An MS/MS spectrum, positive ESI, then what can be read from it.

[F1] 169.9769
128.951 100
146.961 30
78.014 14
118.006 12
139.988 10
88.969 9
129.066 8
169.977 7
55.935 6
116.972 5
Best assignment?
Reads as inorganic or metal-containing ion. RT 14.0 min.

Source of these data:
Acquired on: Q Exactive
Preparation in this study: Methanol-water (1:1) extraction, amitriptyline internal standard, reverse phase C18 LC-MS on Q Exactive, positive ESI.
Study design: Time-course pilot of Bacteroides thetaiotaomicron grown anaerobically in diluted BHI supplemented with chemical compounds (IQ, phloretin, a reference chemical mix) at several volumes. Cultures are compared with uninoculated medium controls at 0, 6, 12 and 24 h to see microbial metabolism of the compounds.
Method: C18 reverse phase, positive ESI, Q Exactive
Extract: methanol-water (1:1)
Setting: anaerobic
Medium: diluted BHI
Run type: medium control
Treatment: reference chemical mix
Time: 6 h
Project: Bacteroides thetaiotaomicron
